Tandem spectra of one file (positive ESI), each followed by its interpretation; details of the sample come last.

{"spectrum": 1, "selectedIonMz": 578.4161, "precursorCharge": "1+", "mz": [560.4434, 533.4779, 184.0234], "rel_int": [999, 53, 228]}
Composition C30H61NO7P+; not identified further. A better scan would help confirm this. Some main peaks are unassigned, so the spectrum may be mixed. RT = 24.9 min

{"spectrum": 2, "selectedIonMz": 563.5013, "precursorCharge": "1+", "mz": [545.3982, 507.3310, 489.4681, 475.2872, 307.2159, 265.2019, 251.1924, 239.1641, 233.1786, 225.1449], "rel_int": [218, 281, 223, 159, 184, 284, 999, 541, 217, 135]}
Ion formula probably C36H67O4+. A better scan would help confirm this. RT = 25.0 min

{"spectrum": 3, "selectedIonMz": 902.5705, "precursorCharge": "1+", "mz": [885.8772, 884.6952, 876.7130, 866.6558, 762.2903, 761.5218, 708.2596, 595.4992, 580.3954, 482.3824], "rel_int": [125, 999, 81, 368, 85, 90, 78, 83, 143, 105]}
Ion formula probably C47H85NO13P+. Another ion of the same compound would help confirm this. Some main peaks are unassigned, so the spectrum may be mixed. RT = 25.0 min

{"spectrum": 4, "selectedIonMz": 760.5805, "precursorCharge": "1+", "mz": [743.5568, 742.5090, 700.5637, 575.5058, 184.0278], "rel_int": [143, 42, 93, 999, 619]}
Mass differences fit NH3 to 743.5568. Ion formula probably C42H83NO8P+. A better scan would help confirm this. RT = 25.0 min

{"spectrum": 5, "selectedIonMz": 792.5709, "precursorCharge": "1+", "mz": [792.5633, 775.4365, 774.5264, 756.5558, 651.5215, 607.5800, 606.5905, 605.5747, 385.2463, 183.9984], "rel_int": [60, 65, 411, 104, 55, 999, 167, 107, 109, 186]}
Mass differences fit 2 H2O to 756.5558. Probably PS 36:0, C42H82NO10P, as [M+H]+. A better scan would help confirm this. RT = 25.3 min

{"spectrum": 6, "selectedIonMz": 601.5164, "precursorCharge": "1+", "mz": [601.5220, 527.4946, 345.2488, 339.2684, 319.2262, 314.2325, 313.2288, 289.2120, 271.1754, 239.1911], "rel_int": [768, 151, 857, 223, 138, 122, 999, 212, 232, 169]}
Ion formula probably C39H69O4+. A better scan would help confirm this. Some main peaks are unassigned, so the spectrum may be mixed. RT = 25.4 min

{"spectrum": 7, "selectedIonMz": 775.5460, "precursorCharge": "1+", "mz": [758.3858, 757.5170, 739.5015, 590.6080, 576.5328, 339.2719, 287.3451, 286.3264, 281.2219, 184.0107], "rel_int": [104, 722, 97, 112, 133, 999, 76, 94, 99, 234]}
Ion formula probably C42H80O10P+. A better scan would help confirm this. Some main peaks are unassigned, so the spectrum may be mixed. RT = 25.5 min

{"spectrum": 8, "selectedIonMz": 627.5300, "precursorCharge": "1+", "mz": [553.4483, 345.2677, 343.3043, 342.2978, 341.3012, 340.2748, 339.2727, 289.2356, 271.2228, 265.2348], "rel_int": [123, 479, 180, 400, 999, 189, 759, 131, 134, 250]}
Composition C41H71O4+; not identified further. A better scan would help confirm this. Some main peaks are unassigned, so the spectrum may be mixed. RT = 25.5 min

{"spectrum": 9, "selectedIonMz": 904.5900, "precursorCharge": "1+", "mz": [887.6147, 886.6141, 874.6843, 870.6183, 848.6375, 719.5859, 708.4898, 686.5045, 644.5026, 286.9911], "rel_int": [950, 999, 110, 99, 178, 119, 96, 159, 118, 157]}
Ion formula probably C47H87NO13P+. A better scan would help confirm this. Some main peaks are unassigned, so the spectrum may be mixed. RT = 25.5 min

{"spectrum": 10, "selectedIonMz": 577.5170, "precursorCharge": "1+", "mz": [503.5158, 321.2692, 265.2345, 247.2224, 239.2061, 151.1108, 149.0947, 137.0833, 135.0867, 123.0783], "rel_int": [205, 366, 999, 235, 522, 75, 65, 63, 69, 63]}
Mass differences fit C2H2O3 to 503.5158. Composition C37H69O4+; not identified further. A better scan would help confirm this. Some main peaks are unassigned, so the spectrum may be mixed. RT = 25.6 min

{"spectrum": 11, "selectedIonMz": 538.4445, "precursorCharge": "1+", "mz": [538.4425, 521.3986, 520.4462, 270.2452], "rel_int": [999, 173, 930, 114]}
Ion formula probably C32H60NO5+. A better scan would help confirm this. RT = 25.6 min

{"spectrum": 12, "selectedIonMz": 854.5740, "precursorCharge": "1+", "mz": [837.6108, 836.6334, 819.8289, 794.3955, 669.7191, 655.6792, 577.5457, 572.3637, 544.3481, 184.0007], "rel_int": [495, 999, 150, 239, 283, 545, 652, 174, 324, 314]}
Ion formula probably C43H85NO13P+. A better scan would help confirm this. Some main peaks are unassigned, so the spectrum may be mixed. RT = 25.7 min

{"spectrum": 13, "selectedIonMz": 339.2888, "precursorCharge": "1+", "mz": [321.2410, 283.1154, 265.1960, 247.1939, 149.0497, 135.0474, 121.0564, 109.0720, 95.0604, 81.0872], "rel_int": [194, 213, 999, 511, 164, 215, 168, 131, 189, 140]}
Ion formula probably C21H39O3+. A better scan would help confirm this. Some main peaks are unassigned, so the spectrum may be mixed. RT = 25.7 min

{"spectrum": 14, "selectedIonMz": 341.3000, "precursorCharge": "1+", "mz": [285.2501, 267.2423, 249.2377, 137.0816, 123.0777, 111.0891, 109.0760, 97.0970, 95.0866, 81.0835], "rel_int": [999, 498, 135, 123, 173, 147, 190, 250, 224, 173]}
Ion formula probably C21H41O3+. A better scan would help confirm this. Some main peaks are unassigned, so the spectrum may be mixed. RT = 25.8 min

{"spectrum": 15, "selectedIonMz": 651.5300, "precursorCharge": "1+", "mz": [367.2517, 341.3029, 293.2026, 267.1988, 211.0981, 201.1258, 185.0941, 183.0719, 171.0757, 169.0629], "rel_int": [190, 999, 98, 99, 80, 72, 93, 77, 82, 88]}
C43H71O4+; most likely C43H72O5 as [M+H-H2O]+. No structure assigned. A better scan would help confirm this. RT = 25.8 min

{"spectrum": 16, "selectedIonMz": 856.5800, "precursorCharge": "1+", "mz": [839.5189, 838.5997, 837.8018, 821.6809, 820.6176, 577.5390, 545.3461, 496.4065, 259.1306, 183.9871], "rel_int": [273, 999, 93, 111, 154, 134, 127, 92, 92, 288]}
Ion formula probably C43H85NO13P+. The selected precursor is its M+2 isotope peak. RT = 25.8 min

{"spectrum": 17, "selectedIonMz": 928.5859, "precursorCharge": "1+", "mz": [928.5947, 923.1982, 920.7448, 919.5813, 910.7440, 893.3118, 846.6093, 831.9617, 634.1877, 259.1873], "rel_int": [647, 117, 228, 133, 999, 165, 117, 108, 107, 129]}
Ion formula probably C49H87NO13P+. A better scan would help confirm this. Some main peaks are unassigned, so the spectrum may be mixed. RT = 25.8 min

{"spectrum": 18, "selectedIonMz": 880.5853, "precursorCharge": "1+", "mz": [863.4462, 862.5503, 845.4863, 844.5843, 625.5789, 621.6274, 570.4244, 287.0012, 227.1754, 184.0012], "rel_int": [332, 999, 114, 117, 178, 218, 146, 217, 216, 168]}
Ion formula probably C45H87NO13P+. A better scan would help confirm this. RT = 25.8 min

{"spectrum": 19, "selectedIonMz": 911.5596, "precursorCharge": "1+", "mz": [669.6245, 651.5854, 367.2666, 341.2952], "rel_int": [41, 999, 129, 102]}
Tentatively the lipid PI 40:6 (C49H83O13P, [M+H]+). RT = 25.9 min

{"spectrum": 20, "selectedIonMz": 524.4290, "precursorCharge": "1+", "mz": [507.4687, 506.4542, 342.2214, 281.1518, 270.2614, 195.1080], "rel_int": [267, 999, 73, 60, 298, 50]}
Ion formula probably C31H58NO5+. A better scan would help confirm this. Some main peaks are unassigned, so the spectrum may be mixed. RT = 25.9 min

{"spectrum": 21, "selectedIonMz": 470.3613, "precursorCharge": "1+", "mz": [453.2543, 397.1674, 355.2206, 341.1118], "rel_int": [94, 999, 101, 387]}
Ion formula probably C30H48NO3+. A better scan would help confirm this. Some main peaks are unassigned, so the spectrum may be mixed. RT = 25.9 min

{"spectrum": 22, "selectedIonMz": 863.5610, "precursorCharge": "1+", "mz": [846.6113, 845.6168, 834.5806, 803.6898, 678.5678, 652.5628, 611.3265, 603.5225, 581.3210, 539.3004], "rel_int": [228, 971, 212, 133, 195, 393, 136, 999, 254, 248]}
Ion formula probably C45H84O13P+. A better scan would help confirm this. RT = 25.9 min

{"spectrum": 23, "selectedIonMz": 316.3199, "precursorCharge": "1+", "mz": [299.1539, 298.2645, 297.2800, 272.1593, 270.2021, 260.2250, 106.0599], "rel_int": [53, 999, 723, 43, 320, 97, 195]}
Ion formula probably C19H42NO2+. A better scan would help confirm this. RT = 25.9 min

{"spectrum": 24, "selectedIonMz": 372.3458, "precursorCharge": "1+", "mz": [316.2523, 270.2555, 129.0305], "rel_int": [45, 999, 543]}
Ion formula probably C22H46NO3+. RT = 25.9 min

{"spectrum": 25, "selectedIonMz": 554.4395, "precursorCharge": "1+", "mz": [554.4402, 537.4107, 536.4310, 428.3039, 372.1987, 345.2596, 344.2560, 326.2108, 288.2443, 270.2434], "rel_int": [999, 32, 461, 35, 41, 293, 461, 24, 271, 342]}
Mass differences fit H2O to 536.4310. Ion formula probably C32H60NO6+. A better scan would help confirm this. RT = 26.0 min

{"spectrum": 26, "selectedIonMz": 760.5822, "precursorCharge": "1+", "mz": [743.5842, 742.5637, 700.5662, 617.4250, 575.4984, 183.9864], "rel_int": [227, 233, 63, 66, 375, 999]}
Ion formula probably C42H83NO8P+. RT = 26.1 min

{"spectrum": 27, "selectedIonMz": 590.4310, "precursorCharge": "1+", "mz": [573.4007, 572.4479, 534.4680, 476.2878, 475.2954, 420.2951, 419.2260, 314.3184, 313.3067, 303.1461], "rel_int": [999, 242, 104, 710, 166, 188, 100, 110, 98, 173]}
Tentative formulas, best first: C34H60N3O3S+ (score 0.11, explains 77%). RT = 26.1 min

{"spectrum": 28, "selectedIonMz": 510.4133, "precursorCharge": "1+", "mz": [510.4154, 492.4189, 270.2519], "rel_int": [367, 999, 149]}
Ion formula probably C30H56NO5+. A better scan would help confirm this. Some main peaks are unassigned, so the spectrum may be mixed. RT = 26.1 min

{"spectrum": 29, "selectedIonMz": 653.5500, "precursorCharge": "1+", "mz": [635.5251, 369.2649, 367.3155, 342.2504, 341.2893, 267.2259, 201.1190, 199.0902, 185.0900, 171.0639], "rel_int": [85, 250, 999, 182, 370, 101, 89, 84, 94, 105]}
Ion formula probably C43H73O4+. A better scan would help confirm this. Some main peaks are unassigned, so the spectrum may be mixed. RT = 26.2 min

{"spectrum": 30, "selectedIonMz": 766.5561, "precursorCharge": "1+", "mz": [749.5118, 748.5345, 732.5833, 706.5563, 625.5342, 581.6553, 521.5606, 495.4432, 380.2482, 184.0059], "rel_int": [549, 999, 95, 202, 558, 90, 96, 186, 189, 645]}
Mass differences fit C2H8NO4P to 625.5342. Ion formula probably C40H81NO10P+. A better scan would help confirm this. RT = 26.2 min

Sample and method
Sample origin: Homo sapiens
Acquired on: LTQ Orbitrap Velos
Study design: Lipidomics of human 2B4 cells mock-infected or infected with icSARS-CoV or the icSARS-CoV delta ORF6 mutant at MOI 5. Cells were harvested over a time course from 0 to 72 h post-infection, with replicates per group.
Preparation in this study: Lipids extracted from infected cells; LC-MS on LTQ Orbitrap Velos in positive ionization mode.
Sample: method: lipidomics, positive ionization, LTQ Orbitrap Velos; time: 60 h post-infection; material: cells; dose: MOI 5; treatment: mock infection; strain: 2B4
Study: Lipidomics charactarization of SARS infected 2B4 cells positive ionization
